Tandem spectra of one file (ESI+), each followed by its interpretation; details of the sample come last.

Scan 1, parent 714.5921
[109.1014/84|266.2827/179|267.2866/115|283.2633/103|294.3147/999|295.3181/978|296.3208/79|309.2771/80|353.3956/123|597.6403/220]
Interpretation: Fragments with one fitting formula: 109.1014 C8H13+. tR 61.7 min.

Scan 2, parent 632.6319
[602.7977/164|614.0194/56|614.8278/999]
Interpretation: Ion formula C42H82NO2+; adduct and structure open. A better scan would help confirm this. Some main peaks are unassigned, so the spectrum may be mixed. tR 62.3 min.

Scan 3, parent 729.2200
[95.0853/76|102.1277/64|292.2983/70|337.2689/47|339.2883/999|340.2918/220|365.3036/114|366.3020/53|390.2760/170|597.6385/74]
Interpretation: Fragments with one fitting formula: 102.1277 C6H16N+, 95.0853 C7H11+. tR 61.8 min.

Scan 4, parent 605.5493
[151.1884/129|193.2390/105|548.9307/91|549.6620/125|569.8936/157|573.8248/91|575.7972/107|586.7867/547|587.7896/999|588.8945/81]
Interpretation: Ion formula C39H73O4+; adduct and structure open. A better scan would help confirm this. tR 61.9 min.

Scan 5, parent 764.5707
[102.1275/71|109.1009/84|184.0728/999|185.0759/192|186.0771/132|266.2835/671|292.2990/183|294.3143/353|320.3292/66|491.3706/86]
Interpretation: Fragments with one fitting formula: 109.1009 C8H13+, 102.1275 C6H16N+. tR 62.3 min.

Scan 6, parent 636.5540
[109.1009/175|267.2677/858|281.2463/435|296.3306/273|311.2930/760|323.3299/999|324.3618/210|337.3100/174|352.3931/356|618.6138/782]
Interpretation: Tentative composition C39H74NO5+. (p = 0.58). tR 61.6 min.
Peaks:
109.1009 C8H13+
267.2677 C18H35O+
281.2463 C18H33O2+
296.3306 C20H42N+
311.2930 C20H39O2+
323.3299 C22H43O+
324.3618 C22H46N+
337.3100 C22H41O2+
352.3931 C24H50N+

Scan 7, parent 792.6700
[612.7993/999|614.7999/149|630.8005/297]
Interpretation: Ion formula C48H90NO7+; adduct and structure open. A better scan would help confirm this. Some main peaks are unassigned, so the spectrum may be mixed. tR 61.9 min.

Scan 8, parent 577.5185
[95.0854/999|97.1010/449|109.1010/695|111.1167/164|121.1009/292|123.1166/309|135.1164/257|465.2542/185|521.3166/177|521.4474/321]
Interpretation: Likely formula C37H70O5 ([M+H-H2O]+, ion C37H69O4+). Class: Glycerolipids. (p = 0.93). tR 61.8 min.
Peaks:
95.0854 C7H11+
97.1010 C7H13+
109.1010 C8H13+
111.1167 C8H15+
121.1009 C9H13+
123.1166 C9H15+
135.1164 C10H15+

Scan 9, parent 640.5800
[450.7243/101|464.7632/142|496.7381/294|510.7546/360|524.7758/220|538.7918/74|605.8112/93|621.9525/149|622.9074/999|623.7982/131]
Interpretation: Tentative composition C39H78NO5+. A better scan would help confirm this. Some main peaks are unassigned, so the spectrum may be mixed. tR 62.2 min.

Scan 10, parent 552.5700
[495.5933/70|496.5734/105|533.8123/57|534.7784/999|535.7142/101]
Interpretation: Ion formula C36H74NO2+; adduct and structure open. A better scan would help confirm this. tR 62.6 min.

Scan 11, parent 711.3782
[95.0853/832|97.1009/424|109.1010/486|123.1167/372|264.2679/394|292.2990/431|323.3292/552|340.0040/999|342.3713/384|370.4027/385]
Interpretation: Fragments with one fitting formula: 123.1167 C9H15+, 109.1010 C8H13+, 97.1009 C7H13+, 95.0853 C7H11+. tR 61.6 min.

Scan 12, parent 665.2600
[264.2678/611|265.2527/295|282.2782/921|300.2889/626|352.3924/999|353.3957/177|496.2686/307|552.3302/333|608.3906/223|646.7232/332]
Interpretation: No annotation. tR 62.3 min.

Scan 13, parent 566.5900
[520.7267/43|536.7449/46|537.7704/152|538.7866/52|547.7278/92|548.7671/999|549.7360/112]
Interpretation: Likely inorganic or metal-containing ion. A better scan would help confirm this. (p = 0.65). tR 62.0 min.

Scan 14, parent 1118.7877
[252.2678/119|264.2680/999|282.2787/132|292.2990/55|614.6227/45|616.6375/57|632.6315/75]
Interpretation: [M+H-H2O]+ of C60H113NO18; a weak lead is CCCCCCCCCCCCCC=CC(O)C(COC1OC(CO)C(OC2OC(CO)C(OC3OC(CO)C(O)C(O)C3O)C(O)C2O)C(O)C1O)NC(=O)CCCCCCCCCCCCCCCCCCCCCCC or something close to it. Class: Sphingolipids. (p = 0.53). tR 62.2 min.
Peaks:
252.2678 C17H34N+
264.2680 C18H34N+
282.2787 C18H36NO+
292.2990 C20H38N+
616.6375 C42H82NO+
632.6315 C42H82NO2+
Chance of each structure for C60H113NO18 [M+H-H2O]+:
25% CCCCCCCCCCCCCC=CC(O)C(COC1OC(CO)C(OC2OC(CO)C(OC3OC(CO)C(O)C(O)C3O)C(O)C2O)C(O)C1O)NC(=O)CCCCCCCCCCCCCCCCCCCCCCC
7% CCCCCCCCCCCCCC=CC(O)C(COC1OC(CO)C(O)C(OC2OC(CO)C(O)C(O)C2O)C1OC1OC(CO)C(O)C(O)C1O)NC(=O)CCCCCCCCCCCCCCCCCCCCCCC
6% CCCCCCCCCCCCCC=CC(O)C(COC1OC(COC2OC(CO)C(OC3OC(CO)C(O)C(O)C3O)C(O)C2O)C(O)C(O)C1O)NC(=O)CCCCCCCCCCCCCCCCCCCCCCC
6% iGb3Cer d18:1/24:0, CCCCCCCCCCCCCC=CC(O)C(COC1OC(CO)C(OC2OC(CO)C(O)C(OC3OC(CO)C(O)C(O)C3O)C2O)C(O)C1O)NC(=O)CCCCCCCCCCCCCCCCCCCCCCC
56% not listed

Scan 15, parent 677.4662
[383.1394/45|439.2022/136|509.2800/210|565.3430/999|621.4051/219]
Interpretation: Tentative composition C43H66O4P+. (p = 0.52). tR 62.2 min.
Peaks:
383.1394 C22H24O4P+
439.2022 C26H32O4P+
509.2800 C31H42O4P+
565.3430 C35H50O4P+
621.4051 C39H58O4P+ loss of C4H8

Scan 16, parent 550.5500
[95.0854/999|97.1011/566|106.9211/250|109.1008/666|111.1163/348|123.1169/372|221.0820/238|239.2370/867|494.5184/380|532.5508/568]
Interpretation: Candidate ion formulas, none certain: C36H72NO2+ (score 0.30, explains 55%). Fragments with one fitting formula: 123.1169 C9H15+, 111.1163 C8H15+, 109.1008 C8H13+, 97.1011 C7H13+, 95.0854 C7H11+. tR 61.7 min.

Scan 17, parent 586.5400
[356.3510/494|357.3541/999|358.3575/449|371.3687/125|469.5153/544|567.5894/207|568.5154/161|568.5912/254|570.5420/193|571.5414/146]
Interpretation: Tentative composition C35H72NO5+. tR 61.6 min.

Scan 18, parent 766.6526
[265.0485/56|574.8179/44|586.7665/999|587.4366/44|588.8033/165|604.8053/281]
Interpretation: Ion formula C46H88NO7+; adduct and structure open. A better scan would help confirm this. Some main peaks are unassigned, so the spectrum may be mixed. tR 62.0 min.

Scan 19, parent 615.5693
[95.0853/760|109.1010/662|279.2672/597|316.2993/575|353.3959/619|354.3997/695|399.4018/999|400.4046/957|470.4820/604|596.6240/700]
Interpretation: Fragments with one fitting formula: 109.1010 C8H13+, 95.0853 C7H11+. tR 61.7 min.

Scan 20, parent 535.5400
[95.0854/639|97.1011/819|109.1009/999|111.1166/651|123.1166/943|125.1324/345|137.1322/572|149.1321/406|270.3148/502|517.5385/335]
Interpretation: Candidate ion formulas, none certain: C36H71O2+ (score 0.37, explains 83%). Fragments with one fitting formula: 149.1321 C11H17+, 137.1322 C10H17+, 125.1324 C9H17+, 123.1166 C9H15+, 111.1166 C8H15+, 109.1009 C8H13+, 97.1011 C7H13+, 95.0854 C7H11+. tR 62.5 min.

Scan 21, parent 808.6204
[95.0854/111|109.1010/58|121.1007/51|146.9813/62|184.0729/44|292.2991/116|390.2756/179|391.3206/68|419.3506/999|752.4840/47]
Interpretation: Tentative composition C47H87NO7P+. Class: Glycerophospholipids. (p = 0.83). tR 62.4 min.
Peaks:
95.0854 C7H11+
109.1010 C8H13+
121.1007 C9H13+
184.0729 C5H15NO4P+
292.2991 C20H38N+
391.3206 C25H43O3+
419.3506 C27H47O3+

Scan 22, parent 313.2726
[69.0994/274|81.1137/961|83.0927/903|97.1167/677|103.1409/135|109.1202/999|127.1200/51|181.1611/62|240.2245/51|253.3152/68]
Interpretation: Ion formula C19H37O3+; adduct and structure open. A better scan would help confirm this. Some main peaks are unassigned, so the spectrum may be mixed. tR 61.6 min.

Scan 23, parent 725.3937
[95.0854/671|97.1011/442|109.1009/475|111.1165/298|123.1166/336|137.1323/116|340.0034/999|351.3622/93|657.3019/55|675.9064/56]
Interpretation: Fragments with one fitting formula: 137.1323 C10H17+, 123.1166 C9H15+, 111.1165 C8H15+, 109.1009 C8H13+, 97.1011 C7H13+, 95.0854 C7H11+. tR 62.7 min.

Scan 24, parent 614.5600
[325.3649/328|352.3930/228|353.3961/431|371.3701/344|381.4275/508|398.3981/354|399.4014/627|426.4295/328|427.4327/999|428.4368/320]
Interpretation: Tentative composition C37H74NO5+. The selected precursor is its M+2 isotope peak. tR 61.9 min.

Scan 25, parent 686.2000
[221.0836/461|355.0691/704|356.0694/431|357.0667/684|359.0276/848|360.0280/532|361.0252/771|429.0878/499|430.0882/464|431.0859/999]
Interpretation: Likely siloxane background ion. (p = 0.95). tR 61.7 min.

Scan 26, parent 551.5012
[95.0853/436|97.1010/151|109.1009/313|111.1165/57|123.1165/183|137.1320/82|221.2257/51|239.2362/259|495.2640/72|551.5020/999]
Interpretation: Ion formula C35H67O4+; adduct and structure open. Class: Glycerolipids. (p = 1.00). tR 61.6 min.
Peaks:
95.0853 C7H11+
97.1010 C7H13+
109.1009 C8H13+
111.1165 C8H15+
123.1165 C9H15+
137.1320 C10H17+
221.2257 C16H29+
239.2362 C16H31O+
551.5020 C35H67O4+ (precursor)

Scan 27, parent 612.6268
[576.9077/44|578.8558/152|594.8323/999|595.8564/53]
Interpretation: Tentative composition C39H82NO3+. A better scan would help confirm this. Some main peaks are unassigned, so the spectrum may be mixed. tR 62.4 min.

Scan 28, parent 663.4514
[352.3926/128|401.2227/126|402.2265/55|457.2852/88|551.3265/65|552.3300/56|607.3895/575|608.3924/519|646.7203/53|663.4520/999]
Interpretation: Likely Tris(2,4-di-tert-butylphenyl)phosphate, CC(C)(C)c1ccc(OP(=O)(Oc2ccc(C(C)(C)C)cc2C(C)(C)C)Oc2ccc(C(C)(C)C)cc2C(C)(C)C)c(C(C)(C)C)c1 (C42H63O4P, [M+H]+). A better scan would help confirm this. (p = 0.74). tR 62.5 min.
Peaks:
401.2227 C24H34O3P+
457.2852 C28H42O3P+
551.3265 C34H48O4P+
607.3895 C38H56O4P+ loss of C4H8
663.4520 C42H64O4P+ (precursor)
Chance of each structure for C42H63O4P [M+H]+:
74% Tris(2,4-di-tert-butylphenyl)phosphate, CC(C)(C)c1ccc(OP(=O)(Oc2ccc(C(C)(C)C)cc2C(C)(C)C)Oc2ccc(C(C)(C)C)cc2C(C)(C)C)c(C(C)(C)C)c1
4% tris(3,5-ditert-butylphenyl) phosphate, CC(C)(C)c1cc(OP(=O)(Oc2cc(C(C)(C)C)cc(C(C)(C)C)c2)Oc2cc(C(C)(C)C)cc(C(C)(C)C)c2)cc(C(C)(C)C)c1
22% not listed

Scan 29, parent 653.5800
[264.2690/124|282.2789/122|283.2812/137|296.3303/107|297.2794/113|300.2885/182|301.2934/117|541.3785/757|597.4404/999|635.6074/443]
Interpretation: Likely inorganic or metal-containing ion. A better scan would help confirm this. (p = 0.78). tR 62.0 min.

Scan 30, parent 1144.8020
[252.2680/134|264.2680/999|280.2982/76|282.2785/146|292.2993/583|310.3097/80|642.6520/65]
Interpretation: Tentative composition C62H114NO17+. (p = 0.76). tR 62.1 min.
Peaks:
252.2680 C17H34N+
264.2680 C18H34N+
280.2982 C19H38N+
282.2785 C18H36NO+
292.2993 C20H38N+
310.3097 C20H40NO+
642.6520 C44H84NO+

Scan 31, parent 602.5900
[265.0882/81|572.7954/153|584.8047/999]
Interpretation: Likely inorganic or metal-containing ion. A better scan would help confirm this. (p = 0.78). tR 62.3 min.

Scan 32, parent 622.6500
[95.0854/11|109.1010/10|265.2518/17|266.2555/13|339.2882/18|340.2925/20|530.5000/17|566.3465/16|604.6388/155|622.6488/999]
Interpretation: Tentative composition C41H84NO2+. (p = 0.51). tR 62.2 min.
Peaks:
95.0854 C7H11+
109.1010 C8H13+
265.2518 C18H33O+
604.6388 C41H82NO+ loss of H2O
622.6488 C41H84NO2+ (precursor)

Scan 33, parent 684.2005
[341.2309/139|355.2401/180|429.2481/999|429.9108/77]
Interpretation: Likely siloxane background ion. A better scan would help confirm this. (p = 0.93). tR 61.7 min.

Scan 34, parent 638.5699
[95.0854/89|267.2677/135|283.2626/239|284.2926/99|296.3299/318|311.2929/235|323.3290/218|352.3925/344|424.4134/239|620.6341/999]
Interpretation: Ion formula C39H76NO5+; adduct and structure open. (p = 0.94). tR 62.0 min.
Peaks:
95.0854 C7H11+
267.2677 C18H35O+
283.2626 C18H35O2+
284.2926 C18H38NO+
296.3299 C20H42N+
311.2929 C20H39O2+
323.3290 C22H43O+
352.3925 C24H50N+
424.4134 C27H54NO2+

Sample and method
Species: Homo sapiens
Instrument: LTQ Orbitrap Velos
Method: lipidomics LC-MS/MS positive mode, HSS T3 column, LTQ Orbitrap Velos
Time: 24 h
Material: primary human airway epithelial cells
Treatment: icMERS-CoV infection
Title: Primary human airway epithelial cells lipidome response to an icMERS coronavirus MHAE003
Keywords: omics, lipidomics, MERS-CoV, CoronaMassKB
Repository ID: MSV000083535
